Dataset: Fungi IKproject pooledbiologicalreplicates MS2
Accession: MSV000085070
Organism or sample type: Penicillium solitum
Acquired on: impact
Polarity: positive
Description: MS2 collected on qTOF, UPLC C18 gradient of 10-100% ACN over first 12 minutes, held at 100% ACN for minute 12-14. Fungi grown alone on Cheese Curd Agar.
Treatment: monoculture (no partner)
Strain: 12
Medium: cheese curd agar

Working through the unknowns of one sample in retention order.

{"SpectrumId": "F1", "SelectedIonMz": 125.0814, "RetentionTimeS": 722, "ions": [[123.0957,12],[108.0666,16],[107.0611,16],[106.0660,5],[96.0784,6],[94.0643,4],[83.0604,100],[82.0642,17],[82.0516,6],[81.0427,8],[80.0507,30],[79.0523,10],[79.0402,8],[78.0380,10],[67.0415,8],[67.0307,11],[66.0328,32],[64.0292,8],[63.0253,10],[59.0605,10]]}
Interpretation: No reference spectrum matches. No confident formula. Fragments with one fitting formula: 83.0604 C4H7N2+, 59.0605 C2H7N2+.

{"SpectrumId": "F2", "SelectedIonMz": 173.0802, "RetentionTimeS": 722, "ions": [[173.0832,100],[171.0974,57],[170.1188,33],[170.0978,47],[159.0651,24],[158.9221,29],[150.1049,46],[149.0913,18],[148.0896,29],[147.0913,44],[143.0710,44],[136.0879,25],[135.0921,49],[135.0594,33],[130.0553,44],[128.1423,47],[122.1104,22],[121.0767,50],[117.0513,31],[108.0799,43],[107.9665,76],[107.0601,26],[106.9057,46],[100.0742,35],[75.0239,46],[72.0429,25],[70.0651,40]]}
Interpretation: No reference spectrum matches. No confident formula. Neutral losses: CH2O to 143.0710. Fragments with one fitting formula: 70.0651 C4H8N+. Commonly read as 70.0651 (proline immonium), though other structures fit.

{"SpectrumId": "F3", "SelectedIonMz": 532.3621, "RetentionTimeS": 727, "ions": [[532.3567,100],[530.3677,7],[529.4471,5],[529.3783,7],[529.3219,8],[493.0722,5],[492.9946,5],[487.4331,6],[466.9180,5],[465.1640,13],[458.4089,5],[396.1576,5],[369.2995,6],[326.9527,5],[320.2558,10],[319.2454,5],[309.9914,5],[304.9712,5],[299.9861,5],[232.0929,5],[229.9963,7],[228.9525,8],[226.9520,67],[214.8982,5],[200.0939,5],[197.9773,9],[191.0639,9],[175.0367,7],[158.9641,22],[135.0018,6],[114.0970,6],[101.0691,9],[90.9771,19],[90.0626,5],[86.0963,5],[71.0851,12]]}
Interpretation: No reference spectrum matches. No confident formula. Fragments with one fitting formula: 86.0963 C5H12N+, 71.0851 C5H11+.

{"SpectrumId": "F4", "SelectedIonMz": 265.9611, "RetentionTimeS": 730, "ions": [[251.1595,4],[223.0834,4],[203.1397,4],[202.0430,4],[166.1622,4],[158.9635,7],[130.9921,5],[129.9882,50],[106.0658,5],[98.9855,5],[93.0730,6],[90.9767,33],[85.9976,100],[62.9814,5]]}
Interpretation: Likely inorganic or metal-containing ion. (p = 0.80)

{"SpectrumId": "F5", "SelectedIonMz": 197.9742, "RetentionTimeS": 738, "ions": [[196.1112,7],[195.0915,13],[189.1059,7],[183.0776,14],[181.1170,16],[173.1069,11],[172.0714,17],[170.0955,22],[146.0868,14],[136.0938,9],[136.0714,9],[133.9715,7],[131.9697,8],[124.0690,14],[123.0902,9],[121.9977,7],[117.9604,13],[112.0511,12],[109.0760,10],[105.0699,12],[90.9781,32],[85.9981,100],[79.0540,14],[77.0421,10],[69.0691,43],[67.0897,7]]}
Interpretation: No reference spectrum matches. No confident formula.

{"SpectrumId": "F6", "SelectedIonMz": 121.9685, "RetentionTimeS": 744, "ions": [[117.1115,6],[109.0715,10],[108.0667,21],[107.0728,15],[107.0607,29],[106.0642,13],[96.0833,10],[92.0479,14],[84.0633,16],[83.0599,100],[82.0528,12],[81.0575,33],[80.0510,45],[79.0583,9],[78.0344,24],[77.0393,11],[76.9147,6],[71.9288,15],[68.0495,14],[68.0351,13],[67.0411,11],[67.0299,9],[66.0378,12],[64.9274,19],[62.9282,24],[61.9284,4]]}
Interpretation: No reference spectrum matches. No confident formula.

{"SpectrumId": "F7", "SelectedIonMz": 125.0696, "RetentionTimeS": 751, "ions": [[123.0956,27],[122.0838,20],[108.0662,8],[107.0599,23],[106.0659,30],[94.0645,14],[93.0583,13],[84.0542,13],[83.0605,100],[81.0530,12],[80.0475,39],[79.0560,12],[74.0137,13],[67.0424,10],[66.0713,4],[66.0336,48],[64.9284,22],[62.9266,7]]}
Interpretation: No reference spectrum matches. No confident formula. Neutral losses: H2O to 107.0599, CH3NO to 80.0475. Fragments with one fitting formula: 83.0605 C4H7N2+, 66.0336 C4H4N+.

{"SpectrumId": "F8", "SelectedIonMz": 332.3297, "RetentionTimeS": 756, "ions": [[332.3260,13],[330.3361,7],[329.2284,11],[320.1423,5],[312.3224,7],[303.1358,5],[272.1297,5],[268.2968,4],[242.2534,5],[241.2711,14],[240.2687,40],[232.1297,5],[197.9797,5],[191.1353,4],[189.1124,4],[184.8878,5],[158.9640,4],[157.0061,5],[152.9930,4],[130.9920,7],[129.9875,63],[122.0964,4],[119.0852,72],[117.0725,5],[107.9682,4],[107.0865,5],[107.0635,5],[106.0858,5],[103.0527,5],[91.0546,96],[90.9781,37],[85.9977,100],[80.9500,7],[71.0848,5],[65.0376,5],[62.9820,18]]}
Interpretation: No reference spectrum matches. No confident formula. Fragments with one fitting formula: 107.0865 C8H11+, 106.0858 C4H12NO2+, 91.0546 C7H7+, 71.0848 C5H11+. Commonly read as 91.0546 (benzyl or tropylium), though other structures fit.

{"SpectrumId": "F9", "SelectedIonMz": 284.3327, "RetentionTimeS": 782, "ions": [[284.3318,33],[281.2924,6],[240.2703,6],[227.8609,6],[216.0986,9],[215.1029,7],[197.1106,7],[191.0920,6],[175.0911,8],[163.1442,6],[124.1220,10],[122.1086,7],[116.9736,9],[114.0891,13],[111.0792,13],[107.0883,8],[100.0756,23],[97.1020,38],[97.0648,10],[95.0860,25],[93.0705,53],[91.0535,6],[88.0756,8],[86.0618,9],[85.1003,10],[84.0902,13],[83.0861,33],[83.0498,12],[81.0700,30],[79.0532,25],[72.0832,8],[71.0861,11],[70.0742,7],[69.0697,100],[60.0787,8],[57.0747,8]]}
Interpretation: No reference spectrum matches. Tentative formulas, best first: C19H42N+ (score 0.60, explains 52%). If C19H42N+: fragments: 240.2703 C16H34N+, 97.1020 C7H13+, 85.1003 C6H13+, 83.0861 C6H11+, 71.0861 C5H11+, 69.0697 C5H9+.

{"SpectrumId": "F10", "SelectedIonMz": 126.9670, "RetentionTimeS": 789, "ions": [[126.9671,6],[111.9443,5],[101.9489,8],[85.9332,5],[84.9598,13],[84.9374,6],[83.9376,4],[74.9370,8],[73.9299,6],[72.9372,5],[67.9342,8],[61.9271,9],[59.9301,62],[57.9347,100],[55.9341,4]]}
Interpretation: Likely inorganic or metal-containing ion. (p = 0.80)

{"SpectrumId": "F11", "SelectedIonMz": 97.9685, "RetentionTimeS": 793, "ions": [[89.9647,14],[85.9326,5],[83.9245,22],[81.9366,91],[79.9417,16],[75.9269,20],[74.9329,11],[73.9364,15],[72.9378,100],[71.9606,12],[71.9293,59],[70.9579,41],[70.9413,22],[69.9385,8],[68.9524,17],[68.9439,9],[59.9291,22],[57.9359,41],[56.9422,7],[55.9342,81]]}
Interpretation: Likely inorganic or metal-containing ion. (p = 0.80)

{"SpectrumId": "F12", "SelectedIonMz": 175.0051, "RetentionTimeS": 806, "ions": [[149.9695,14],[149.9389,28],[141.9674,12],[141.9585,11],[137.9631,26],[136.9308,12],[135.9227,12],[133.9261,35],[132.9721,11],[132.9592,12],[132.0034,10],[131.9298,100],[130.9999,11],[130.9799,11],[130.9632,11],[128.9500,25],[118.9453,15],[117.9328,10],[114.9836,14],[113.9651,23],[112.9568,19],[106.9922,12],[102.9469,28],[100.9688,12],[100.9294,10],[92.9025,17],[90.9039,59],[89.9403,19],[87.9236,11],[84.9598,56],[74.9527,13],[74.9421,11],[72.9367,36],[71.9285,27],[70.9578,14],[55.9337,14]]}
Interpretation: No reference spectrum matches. No confident formula. Neutral losses: C3H6 to 132.9592, C2H4O2 to 114.9836.

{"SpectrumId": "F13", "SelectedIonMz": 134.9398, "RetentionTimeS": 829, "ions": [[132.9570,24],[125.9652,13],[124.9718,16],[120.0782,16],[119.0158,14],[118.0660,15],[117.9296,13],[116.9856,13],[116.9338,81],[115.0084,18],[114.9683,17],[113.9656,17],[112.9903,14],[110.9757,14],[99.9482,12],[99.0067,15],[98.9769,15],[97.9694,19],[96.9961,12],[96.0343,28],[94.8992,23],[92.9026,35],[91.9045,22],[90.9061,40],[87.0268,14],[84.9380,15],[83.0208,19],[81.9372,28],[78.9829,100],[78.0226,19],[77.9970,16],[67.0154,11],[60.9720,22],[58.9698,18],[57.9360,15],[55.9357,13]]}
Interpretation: Best ion formula, uncertain: C5HClK+. Some main peaks are unassigned, so the spectrum may be mixed.

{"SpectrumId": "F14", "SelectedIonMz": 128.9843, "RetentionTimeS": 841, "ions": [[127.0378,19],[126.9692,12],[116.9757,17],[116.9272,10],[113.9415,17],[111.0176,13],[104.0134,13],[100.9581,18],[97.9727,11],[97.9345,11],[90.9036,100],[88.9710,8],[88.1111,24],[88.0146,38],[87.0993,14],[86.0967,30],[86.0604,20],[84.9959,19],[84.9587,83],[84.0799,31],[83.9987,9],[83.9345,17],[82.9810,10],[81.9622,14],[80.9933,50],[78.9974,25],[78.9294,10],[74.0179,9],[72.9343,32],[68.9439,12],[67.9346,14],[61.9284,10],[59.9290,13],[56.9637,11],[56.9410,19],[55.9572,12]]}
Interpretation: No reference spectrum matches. No confident formula.

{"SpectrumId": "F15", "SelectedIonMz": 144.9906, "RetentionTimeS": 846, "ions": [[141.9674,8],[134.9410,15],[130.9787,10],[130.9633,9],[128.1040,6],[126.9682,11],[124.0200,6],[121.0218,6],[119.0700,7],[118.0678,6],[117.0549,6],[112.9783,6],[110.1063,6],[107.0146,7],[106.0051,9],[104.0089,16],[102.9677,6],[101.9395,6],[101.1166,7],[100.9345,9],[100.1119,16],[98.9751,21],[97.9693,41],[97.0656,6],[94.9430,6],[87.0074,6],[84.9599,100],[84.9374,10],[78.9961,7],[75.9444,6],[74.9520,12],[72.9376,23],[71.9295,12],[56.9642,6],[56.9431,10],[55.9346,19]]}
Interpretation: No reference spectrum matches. No confident formula.
